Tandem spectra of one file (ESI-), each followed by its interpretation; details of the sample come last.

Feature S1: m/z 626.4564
125.097	4
185.118	5	C10H17O3-
293.213	100	C18H29O3-
Call: Tentatively Squalamine, CC(C)C(CCC(C)C1CCC2C3C(O)CC4CC(NCCCNCCCCN)CCC4(C)C3CCC12C)OS(=O)(=O)O (C34H65N3O5S, [M-H]-). Likely class: Steroids and steroid derivatives. Energy setting: 27.5.
Candidates for C34H65N3O5S [M-H]-, with the chance of each: Squalamine, CC(C)C(CCC(C)C1CCC2C3C(O)CC4CC(NCCCNCCCCN)CCC4(C)C3CCC12C)OS(=O)(=O)O 69% | something else 31%

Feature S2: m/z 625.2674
97.029	13	C5H5O2-
227.202	11
365.271	12
463.308	19
502.239	21	C34H32NO3- (loss of CH5N3O4)
516.218	16	C34H30NO4- (loss of CH7N3O3)
531.241	43
549.252	100	C33H33N4O4- (loss of C2H4O3)
593.243	20	C34H33N4O6- (loss of CH4O)
595.261	11
Call: Tentative composition C35H37N4O7-. Energy setting: 27.5.

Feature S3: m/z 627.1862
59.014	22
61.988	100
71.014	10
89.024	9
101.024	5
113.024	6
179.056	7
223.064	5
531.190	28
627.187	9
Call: Fragments with one fitting formula: 113.024 C5H5O3-, 101.024 C4H5O3-, 89.024 C3H5O3-, 71.014 C3H3O2-, 59.014 C2H3O2-. Formula: undetermined. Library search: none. Energy setting: 27.5.

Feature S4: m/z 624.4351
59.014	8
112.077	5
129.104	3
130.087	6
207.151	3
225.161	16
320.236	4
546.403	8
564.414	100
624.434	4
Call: Neutral losses: C2H4O2 to 564.414. Fragments with one fitting formula: 130.087 C6H12NO2-, 112.077 C6H10NO-, 59.014 C2H3O2-. Formula: undetermined. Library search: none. Energy setting: 27.5.

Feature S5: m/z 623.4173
59.014	21	C2H3O2-
71.014	11	C3H3O2-
89.024	19	C3H5O3-
101.024	6	C4H5O3-
113.024	4	C5H5O3-
119.035	9	C4H7O4-
179.056	14	C6H11O6-
345.317	8	C24H41O-
399.361	8
443.354	100	C29H47O3- (loss of C6H12O6)
Call: Likely formula C35H60O9 ([M-H]-, ion C35H59O9-). Energy setting: 27.5.

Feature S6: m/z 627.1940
93.034	20	C6H5O-
111.045	5	C6H7O2-
134.037	7
137.024	5	C7H5O3-
149.061	7	C9H9O2-
155.035	4	C7H7O4-
173.046	100	C7H9O5-
178.027	5
193.051	23	C10H9O4-
627.194	21	C28H35O16- precursor
Call: Tentative composition C28H35O16-. Energy setting: 27.5.

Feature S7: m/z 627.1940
93.034	20	C6H5O-
111.045	5	C6H7O2-
134.037	7
137.025	5	C7H5O3-
149.061	7	C9H9O2-
155.035	4	C7H7O4-
173.045	100	C7H9O5-
178.027	7
193.051	25	C10H9O4-
627.193	24	C28H35O16- precursor
Call: Tentative composition C28H35O16-. Energy setting: 27.5.

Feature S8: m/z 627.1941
93.034	20	C6H5O-
111.045	6	C6H7O2-
134.037	7
137.024	4	C7H5O3-
149.061	8	C9H9O2-
155.035	4	C7H7O4-
173.045	100	C7H9O5-
178.027	6
193.051	20	C10H9O4-
627.193	21	C28H35O16- precursor
Call: Tentative composition C28H35O16-. Energy setting: 27.5.

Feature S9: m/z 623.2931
59.014	29	C2H3O2-
71.014	25	C3H3O2-
73.029	7	C3H5O2-
85.029	11	C4H5O2-
89.024	23	C3H5O3-
101.024	29	C4H5O3-
113.024	13	C5H5O3-
119.035	9	C4H7O4-
161.045	5	C6H9O5-
623.294	100	C28H47O15- precursor
Call: Tentative composition C28H47O15-. Energy setting: 27.5.

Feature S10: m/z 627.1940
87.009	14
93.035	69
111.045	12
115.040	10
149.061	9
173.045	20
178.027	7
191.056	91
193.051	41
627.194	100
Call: Tentative formulas, best first: C28H35O16- (96% of fragment height). Top candidate: [M-H]- of C28H36O16. Assuming C28H35O16-: peaks explained: 193.051 C10H9O4-, 191.056 C7H11O6-, 173.045 C7H9O5-, 149.061 C9H9O2-, 115.040 C5H7O3-, 111.045 C6H7O2-, 93.035 C6H5O-, 87.009 C3H3O3-. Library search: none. Energy setting: 27.5.

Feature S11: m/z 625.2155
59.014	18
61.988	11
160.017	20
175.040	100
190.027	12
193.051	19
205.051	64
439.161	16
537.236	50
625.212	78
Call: Fragments with one fitting formula: 59.014 C2H3O2-. Tentative formulas, best first: C30H33N4O11- (97% of fragment height). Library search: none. Energy setting: 27.5.

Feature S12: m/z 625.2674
487.219	11	C24H31N4O7- (loss of C11H6)
488.221	6
502.241	20	C34H32NO3- (loss of CH5N3O4)
503.251	12
516.219	15	C34H30NO4- (loss of CH7N3O3)
531.241	38
549.252	100	C33H33N4O4- (loss of C2H4O3)
593.243	17	C34H33N4O6- (loss of CH4O)
595.256	7	C34H35N4O6- (loss of CH2O)
625.269	10	C35H37N4O7- precursor
Call: Tentative composition C35H37N4O7-. Energy setting: 27.5.

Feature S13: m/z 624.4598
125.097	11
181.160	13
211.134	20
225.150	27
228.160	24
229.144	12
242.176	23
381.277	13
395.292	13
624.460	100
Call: Tentative formulas, best first: C34H62N3O7- (100% of fragment height). Assuming C34H62N3O7-: main product ions: 395.292 C22H39N2O4-, 381.277 C21H37N2O4-, 242.176 C13H24NO3-, 229.144 C12H21O4-, 228.160 C12H22NO3-, 225.150 C13H21O3-, 211.134 C12H19O3-, 181.160 C12H21O-, 125.097 C8H13O-. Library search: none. Energy setting: 27.5.

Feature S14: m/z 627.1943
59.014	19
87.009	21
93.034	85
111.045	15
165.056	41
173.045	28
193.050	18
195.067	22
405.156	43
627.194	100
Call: Tentative formulas, best first: C28H35O16- (100% of fragment height). Top candidate: [M-H]- of C28H36O16. Assuming C28H35O16-: fragment formulas: 405.156 C21H25O8-, 195.067 C10H11O4-, 193.050 C10H9O4-, 173.045 C7H9O5-, 165.056 C9H9O3-, 111.045 C6H7O2-, 93.034 C6H5O-, 87.009 C3H3O3-, 59.014 C2H3O2-. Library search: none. Energy setting: 27.5.

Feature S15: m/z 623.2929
59.014	35	C2H3O2-
71.014	22	C3H3O2-
73.029	6	C3H5O2-
85.029	10	C4H5O2-
87.009	11	C3H3O3-
89.024	27	C3H5O3-
101.024	30	C4H5O3-
113.024	15	C5H5O3-
119.035	11	C4H7O4-
623.292	100	C28H47O15- precursor
Call: Tentative composition C28H47O15-. Energy setting: 27.5.

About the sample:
Source given for the study: Coptis chinensis
Mass spectrometer: Q Exactive
Dataset: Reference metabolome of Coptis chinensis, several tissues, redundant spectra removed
